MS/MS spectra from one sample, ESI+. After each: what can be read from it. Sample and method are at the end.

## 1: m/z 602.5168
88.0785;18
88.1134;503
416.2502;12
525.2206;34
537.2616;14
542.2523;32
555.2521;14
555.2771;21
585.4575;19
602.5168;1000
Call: By mass alone: 88.1134 C5H14N+. Formula candidates: C38H68NO4+, score 0.17. tR 580 s.

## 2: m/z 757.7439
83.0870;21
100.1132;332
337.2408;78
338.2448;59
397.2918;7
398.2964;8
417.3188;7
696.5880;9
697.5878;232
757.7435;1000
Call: By mass alone: 100.1132 C6H14N+, 83.0870 C6H11+. tR 551 s.

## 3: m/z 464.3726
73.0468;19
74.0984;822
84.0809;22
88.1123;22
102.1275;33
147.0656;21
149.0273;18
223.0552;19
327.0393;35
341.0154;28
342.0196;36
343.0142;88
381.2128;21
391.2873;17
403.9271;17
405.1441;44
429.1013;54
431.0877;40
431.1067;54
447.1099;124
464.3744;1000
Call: Ion formula probably C28H50NO4+. This scan alone may not settle the call. tR 569 s.

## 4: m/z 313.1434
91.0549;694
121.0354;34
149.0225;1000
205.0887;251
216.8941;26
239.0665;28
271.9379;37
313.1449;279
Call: [M+H]+ of C19H20O4; probably Benzyl butyl phthalate, CCCCOC(=O)c1ccccc1C(=O)OCc1ccccc1 or a near isomer. Class: Benzene and substituted derivatives. tR 481 s.
Structure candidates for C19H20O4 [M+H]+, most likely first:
Benzyl butyl phthalate, CCCCOC(=O)c1ccccc1C(=O)OCc1ccccc1, p=0.45
none of these, p=0.55
Peak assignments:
91.0549 C7H7+
149.0225 C8H5O3+ (loss of C11H16O)
313.1449 C19H21O4+ (precursor)

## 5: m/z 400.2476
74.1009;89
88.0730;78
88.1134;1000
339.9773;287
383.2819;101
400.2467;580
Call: By mass alone: 88.1134 C5H14N+. Formula candidates: C24H34NO4+, score 0.11. tR 464 s.

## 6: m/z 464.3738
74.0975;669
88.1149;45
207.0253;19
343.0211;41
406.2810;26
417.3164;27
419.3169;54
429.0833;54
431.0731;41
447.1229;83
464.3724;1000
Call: Ion formula probably C28H50NO4+. Class: Steroids and steroid derivatives. tR 482 s.
Peak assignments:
74.0975 C4H12N+
419.3169 C26H43O4+ (loss of C2H7N)
464.3724 C28H50NO4+ (precursor)

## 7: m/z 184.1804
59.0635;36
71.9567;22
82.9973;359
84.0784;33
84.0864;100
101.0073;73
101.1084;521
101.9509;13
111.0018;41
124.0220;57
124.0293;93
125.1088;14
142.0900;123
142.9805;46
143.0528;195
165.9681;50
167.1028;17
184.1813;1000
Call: Ion formula probably C10H22N3+. This ion alone may not settle the call. tR 486 s.

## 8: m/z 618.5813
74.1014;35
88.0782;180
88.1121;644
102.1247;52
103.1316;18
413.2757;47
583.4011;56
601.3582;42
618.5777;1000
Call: Likely the lipid Cer 38:0;O2 (C38H77NO3, [M+Na]+). This ion alone may not settle the call. tR 490 s.
Peak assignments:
88.1121 C5H14N+
618.5777 C38H77NNaO3+ (precursor)

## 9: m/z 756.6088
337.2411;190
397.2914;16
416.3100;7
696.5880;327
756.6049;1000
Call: Mass differences fit C2H4O2 to 696.5880. Formula candidates: C47H82NO6+, score 0.09. tR 554 s.

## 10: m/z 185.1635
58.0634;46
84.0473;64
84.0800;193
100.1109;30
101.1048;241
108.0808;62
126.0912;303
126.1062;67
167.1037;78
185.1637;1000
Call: Ion formula probably C10H21N2O+. tR 476 s.
Peak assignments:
58.0634 C3H8N+ (loss of C7H13NO)
84.0800 C5H10N+ (loss of C5H11NO)
100.1109 C6H14N+ (loss of C4H7NO)
108.0808 C7H10N+ (loss of C3H11NO)
126.0912 C7H12NO+ (loss of C3H9N)
185.1637 C10H21N2O+ (precursor)

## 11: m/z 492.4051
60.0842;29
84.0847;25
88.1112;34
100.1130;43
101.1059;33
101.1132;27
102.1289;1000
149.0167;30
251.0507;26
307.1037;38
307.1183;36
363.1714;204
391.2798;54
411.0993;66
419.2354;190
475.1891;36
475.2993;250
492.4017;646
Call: Ion formula probably C28H55NNaO4+. This ion alone may not settle the call. tR 466 s.
Peak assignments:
100.1130 C6H14N+
102.1289 C6H16N+
391.2798 C22H40NaO4+ (loss of C6H15N)
492.4017 C28H55NNaO4+ (precursor)

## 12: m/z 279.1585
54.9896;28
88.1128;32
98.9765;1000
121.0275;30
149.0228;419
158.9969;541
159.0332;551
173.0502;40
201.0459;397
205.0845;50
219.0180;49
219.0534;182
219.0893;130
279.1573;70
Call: Reads as calcium adduct ion (CaC10H27N2O4+). tR 478 s.

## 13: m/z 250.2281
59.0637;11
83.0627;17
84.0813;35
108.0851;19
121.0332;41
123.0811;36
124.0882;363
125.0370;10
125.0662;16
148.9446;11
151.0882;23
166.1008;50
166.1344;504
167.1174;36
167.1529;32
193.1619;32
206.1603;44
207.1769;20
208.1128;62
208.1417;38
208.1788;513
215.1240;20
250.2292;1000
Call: Ion formula probably C15H28N3+. This scan alone may not settle the call. tR 486 s.
Peak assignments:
84.0813 C5H10N+ (loss of C10H18N2)
124.0882 C6H10N3+ (loss of C9H18)
166.1344 C9H16N3+ (loss of C6H12)
167.1529 C10H19N2+ (loss of C5H9N)
208.1788 C12H22N3+ (loss of C3H6)
250.2292 C15H28N3+ (precursor)

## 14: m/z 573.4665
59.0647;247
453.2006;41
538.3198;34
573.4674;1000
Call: Ion formula probably C35H66KO3+. This ion alone may not settle the call. tR 471 s.

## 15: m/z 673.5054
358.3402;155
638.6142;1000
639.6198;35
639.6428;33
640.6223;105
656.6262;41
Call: Reads as inorganic or metal-containing ion. This scan alone may not settle the call. tR 552 s.

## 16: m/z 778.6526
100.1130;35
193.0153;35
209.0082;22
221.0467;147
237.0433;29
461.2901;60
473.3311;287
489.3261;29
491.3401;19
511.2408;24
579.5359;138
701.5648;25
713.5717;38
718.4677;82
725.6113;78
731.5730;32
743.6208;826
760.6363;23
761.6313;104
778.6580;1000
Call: Mass differences fit NH3 to 761.6313, H2O + NH3 to 743.6208. tR 495 s.

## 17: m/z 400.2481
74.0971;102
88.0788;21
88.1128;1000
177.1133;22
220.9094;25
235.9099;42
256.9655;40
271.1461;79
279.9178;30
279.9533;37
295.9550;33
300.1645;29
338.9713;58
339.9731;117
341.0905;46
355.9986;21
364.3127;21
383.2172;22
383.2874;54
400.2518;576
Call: By mass alone: 88.1128 C5H14N+, 74.0971 C4H12N+. Formula candidates: C24H34NO4+, score 0.15. tR 561 s.

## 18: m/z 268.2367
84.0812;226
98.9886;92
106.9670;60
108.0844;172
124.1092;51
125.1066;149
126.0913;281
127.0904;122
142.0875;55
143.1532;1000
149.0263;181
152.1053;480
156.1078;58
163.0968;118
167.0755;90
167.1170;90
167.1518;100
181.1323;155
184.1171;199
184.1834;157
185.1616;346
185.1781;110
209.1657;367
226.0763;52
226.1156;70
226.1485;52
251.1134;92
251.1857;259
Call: By mass alone: 143.1532 C8H19N2+, 84.0812 C5H10N+. Formula candidates: C15H30N3O+, score 0.16. tR 476 s.

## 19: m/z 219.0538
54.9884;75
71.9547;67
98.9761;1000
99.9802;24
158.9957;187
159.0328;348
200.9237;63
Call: Reads as metal adduct ion. tR 483 s.

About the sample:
Material: lipid standards
Run type: standard
Method: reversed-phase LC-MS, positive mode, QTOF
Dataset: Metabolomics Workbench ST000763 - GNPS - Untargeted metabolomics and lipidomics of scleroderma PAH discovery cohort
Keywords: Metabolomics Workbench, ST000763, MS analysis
